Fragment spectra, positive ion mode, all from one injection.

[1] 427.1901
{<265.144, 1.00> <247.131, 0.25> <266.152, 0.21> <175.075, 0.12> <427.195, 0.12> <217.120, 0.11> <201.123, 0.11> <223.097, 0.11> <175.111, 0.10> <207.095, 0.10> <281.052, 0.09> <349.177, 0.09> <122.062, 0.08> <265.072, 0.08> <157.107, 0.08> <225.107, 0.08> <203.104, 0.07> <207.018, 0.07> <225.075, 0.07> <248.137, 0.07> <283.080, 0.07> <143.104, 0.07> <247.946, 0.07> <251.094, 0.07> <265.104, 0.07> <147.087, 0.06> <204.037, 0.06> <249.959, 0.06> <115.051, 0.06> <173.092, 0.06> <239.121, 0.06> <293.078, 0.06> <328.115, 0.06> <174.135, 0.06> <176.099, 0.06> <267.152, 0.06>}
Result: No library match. Formula: undetermined. Low-mass fragments fit 174.135 C6H16N5O+, 173.092 C7H13N2O3+, 157.107 C6H13N4O+. It comes off at 101 s.

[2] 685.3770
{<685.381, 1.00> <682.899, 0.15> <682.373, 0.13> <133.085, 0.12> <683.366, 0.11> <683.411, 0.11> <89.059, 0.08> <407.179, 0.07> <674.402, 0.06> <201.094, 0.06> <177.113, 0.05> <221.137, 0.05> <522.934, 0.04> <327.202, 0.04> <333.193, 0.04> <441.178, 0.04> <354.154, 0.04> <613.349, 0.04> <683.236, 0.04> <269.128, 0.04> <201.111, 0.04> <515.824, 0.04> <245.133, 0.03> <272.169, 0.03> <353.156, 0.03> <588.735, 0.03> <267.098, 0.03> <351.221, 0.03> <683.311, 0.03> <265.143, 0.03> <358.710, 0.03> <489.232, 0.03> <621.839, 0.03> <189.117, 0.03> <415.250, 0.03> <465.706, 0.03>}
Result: Best ion formula, uncertain: C30H62NaO13S+. This ion alone may not settle the call. It comes off at 208 s.

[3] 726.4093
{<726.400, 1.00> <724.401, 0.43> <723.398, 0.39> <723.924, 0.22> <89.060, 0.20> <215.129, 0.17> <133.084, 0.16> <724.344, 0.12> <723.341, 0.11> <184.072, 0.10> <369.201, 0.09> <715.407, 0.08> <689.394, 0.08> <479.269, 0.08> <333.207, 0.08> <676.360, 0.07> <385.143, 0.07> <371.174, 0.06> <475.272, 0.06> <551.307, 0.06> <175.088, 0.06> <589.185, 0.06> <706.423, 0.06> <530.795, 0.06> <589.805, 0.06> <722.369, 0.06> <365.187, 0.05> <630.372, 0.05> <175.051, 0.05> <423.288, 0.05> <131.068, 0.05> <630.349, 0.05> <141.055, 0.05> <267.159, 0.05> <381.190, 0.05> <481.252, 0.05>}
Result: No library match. Formula: undetermined. Low-mass fragments fit 141.055 C7H9O3+, 89.060 C4H9O2+. Possible markers: 89.060 (polyethylene glycol unit). It comes off at 246 s.

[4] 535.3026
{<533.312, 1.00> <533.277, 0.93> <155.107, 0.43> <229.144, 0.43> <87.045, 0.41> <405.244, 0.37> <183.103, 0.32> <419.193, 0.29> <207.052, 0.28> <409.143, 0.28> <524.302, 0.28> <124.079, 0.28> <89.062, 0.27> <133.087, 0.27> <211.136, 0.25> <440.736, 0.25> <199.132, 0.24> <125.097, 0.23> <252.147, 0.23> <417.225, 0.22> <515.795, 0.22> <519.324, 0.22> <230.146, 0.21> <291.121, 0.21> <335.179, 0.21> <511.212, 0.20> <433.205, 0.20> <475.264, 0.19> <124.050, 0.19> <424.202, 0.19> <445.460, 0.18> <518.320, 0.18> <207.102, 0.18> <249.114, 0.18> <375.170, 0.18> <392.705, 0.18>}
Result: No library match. Formula: undetermined. Low-mass fragments fit 155.107 C9H15O2+, 124.050 C5H6N3O+. It comes off at 246 s.

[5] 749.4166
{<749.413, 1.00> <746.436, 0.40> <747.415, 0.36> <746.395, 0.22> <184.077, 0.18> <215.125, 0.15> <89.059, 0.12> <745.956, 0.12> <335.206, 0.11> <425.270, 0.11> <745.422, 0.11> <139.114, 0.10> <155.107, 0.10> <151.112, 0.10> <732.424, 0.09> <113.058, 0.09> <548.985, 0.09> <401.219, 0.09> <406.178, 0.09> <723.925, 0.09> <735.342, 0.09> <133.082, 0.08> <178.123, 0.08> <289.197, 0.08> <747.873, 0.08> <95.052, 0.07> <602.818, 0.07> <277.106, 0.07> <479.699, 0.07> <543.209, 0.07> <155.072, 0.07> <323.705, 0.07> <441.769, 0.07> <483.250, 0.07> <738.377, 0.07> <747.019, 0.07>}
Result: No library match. Formula: undetermined. Low-mass fragments fit 155.107 C9H15O2+, 89.059 C4H9O2+. Possible markers: 89.059 (polyethylene glycol unit). It comes off at 310 s.

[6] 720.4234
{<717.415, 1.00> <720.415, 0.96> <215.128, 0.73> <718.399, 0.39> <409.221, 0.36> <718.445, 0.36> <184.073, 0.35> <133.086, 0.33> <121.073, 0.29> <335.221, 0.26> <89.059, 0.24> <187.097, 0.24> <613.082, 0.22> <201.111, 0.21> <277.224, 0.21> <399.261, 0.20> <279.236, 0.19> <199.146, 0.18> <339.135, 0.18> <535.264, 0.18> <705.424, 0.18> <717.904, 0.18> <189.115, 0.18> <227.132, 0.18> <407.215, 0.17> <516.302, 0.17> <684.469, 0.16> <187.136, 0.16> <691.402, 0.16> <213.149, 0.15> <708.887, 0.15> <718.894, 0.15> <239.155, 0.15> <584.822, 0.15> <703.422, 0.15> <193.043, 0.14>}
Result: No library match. Formula: undetermined. Low-mass fragments fit 133.086 C6H13O3+, 89.059 C4H9O2+. Possible markers: 133.086 (polyethylene glycol unit), 89.059 (polyethylene glycol unit). It comes off at 312 s.

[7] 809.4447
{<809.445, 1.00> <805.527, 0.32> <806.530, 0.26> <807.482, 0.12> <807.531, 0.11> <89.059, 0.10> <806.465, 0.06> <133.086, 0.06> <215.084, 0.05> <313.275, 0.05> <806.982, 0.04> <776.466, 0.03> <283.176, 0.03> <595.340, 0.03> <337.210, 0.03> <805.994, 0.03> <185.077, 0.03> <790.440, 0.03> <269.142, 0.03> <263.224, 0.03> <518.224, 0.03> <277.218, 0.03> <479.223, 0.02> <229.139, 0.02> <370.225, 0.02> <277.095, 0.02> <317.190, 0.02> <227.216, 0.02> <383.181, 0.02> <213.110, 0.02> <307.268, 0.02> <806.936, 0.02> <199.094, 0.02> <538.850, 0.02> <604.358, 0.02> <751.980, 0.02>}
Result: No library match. Formula: undetermined. Low-mass fragments fit 133.086 C6H13O3+, 89.059 C4H9O2+. Possible markers: 133.086 (polyethylene glycol unit), 89.059 (polyethylene glycol unit). It comes off at 362 s.

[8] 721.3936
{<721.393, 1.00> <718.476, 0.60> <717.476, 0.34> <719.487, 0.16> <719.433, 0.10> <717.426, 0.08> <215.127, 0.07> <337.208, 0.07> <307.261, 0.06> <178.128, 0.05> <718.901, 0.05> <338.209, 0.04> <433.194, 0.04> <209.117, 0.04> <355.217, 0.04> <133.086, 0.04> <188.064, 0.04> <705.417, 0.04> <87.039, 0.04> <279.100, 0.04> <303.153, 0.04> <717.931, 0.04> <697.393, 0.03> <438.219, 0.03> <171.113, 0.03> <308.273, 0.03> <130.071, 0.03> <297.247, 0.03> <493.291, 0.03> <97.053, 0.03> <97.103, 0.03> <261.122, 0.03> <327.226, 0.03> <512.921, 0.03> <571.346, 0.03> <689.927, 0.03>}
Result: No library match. Formula: undetermined. Low-mass fragments fit 171.113 C8H15N2O2+, 133.086 C6H13O3+. It comes off at 363 s.

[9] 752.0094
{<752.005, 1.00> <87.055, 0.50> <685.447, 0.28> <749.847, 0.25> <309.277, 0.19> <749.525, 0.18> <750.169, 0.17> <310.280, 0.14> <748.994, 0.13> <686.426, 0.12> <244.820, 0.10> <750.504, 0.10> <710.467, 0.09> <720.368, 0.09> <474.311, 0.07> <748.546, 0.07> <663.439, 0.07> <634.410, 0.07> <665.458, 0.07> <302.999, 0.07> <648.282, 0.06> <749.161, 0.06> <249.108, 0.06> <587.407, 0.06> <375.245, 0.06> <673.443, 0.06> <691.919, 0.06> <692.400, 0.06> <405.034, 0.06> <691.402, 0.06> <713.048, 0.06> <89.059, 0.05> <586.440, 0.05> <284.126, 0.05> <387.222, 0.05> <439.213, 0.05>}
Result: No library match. Formula: undetermined. Low-mass fragments fit 89.059 C4H9O2+, 87.055 C3H7N2O+. It comes off at 602 s.
